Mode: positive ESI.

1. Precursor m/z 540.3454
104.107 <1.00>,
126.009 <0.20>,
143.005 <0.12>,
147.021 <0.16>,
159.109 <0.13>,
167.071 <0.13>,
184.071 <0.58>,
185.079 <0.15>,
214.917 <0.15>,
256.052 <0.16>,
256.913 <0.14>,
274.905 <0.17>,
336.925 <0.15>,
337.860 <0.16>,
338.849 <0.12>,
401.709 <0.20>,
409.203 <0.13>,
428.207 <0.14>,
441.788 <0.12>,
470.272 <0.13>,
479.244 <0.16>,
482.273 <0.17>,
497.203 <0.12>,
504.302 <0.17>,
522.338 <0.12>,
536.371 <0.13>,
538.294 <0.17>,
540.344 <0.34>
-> A weak lead: LPC 21:4, C29H52NO7P, [M+H-H2O]+. (p = 0.58). RT 6.0 min.
Peaks:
- 104.107 C5H14NO+
- 167.071 C9H11O3+
- 184.071 C5H15NO4P+
- 522.338 C29H49NO5P+ loss of H2O
- 540.344 C29H51NO6P+ (precursor)

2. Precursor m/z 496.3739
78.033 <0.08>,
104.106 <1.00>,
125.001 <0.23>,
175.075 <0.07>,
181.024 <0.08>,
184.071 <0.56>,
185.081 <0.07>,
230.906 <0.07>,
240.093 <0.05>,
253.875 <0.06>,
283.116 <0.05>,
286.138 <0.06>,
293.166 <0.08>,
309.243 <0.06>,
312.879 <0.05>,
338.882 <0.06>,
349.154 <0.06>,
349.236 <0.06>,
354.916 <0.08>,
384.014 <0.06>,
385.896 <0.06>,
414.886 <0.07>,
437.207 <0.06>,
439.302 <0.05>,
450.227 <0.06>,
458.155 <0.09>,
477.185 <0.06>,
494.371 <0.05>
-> Tentative composition C25H55NO6P+. Class: Glycerophospholipids. (p = 0.60). RT 6.5 min.
Peaks:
- 78.033 C5H4N+
- 104.106 C5H14NO+
- 125.001 C2H6O4P+
- 175.075 C11H11O2+
- 181.024 C5H10O5P+
- 184.071 C5H15NO4P+
- 286.138 C10H25NO6P+

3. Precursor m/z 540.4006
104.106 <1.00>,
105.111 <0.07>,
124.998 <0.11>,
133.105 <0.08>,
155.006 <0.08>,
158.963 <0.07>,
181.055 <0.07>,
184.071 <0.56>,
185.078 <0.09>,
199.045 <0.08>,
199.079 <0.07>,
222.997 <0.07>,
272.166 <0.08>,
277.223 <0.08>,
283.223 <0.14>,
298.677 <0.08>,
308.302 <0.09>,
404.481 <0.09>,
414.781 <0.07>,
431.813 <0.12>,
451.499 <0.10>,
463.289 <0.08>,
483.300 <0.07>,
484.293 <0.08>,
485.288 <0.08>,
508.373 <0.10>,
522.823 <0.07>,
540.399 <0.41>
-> Tentative composition C27H59NO7P+. (p = 0.58). RT 6.7 min.
Peaks:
- 104.106 C5H14NO+
- 124.998 C2H6O4P+
- 184.071 C5H15NO4P+
- 283.223 C17H31O3+
- 508.373 C26H55NO6P+ loss of CH4O
- 540.399 C27H59NO7P+ (precursor)

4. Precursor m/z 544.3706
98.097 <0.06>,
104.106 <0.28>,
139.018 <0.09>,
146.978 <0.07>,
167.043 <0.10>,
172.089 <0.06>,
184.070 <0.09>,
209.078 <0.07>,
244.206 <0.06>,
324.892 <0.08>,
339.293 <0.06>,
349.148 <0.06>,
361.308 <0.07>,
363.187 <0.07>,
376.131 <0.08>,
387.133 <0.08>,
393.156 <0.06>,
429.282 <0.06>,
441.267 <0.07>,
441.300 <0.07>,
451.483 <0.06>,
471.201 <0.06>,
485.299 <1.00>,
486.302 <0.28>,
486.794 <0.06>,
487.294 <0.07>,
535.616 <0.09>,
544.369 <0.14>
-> Tentative composition C27H56NNaO6P+. Class: Glycerophospholipids. (p = 0.60). RT 7.0 min.
Peaks:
- 98.097 C6H12N+
- 104.106 C5H14NO+
- 363.187 C15H33NaO6P+
- 485.299 C24H47NaO6P+ loss of C3H9N

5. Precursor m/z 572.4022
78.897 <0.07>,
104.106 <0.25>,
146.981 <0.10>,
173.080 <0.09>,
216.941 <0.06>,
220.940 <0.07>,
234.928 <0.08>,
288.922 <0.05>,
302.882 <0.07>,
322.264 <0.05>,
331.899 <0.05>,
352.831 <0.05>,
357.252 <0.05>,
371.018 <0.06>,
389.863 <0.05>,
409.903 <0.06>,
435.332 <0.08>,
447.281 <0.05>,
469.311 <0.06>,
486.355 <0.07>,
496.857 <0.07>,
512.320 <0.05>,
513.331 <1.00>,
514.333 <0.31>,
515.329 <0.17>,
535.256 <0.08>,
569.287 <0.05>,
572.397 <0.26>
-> Tentative composition C29H60NNaO6P+. This ion alone may not settle the call. (p = 0.62). RT 7.4 min.
Peaks:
- 104.106 C5H14NO+
- 146.981 C2H5NaO4P+
- 513.331 C26H51NaO6P+ loss of C3H9N
- 572.397 C29H60NNaO6P+ (precursor)

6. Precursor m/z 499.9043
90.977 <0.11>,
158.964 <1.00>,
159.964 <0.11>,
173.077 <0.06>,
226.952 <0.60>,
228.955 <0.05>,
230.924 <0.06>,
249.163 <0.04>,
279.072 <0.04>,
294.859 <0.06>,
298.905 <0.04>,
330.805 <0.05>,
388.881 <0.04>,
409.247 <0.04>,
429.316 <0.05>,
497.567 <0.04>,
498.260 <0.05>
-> Reads as inorganic or metal-containing ion. This scan alone may not settle the call. (p = 0.78). RT 10.3 min.

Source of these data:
Study organism: Scleractinia
MS platform: maXis
Preparation in this study: Scrapings from ARMS units extracted and analysed by LC-MS/MS on a Bruker maXis qTOF.
Method: maXis qTOF LC-MS
Material: ARMS unit scrapings
Setting: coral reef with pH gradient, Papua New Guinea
Study: Papua New Guinea pH gradient ARMS
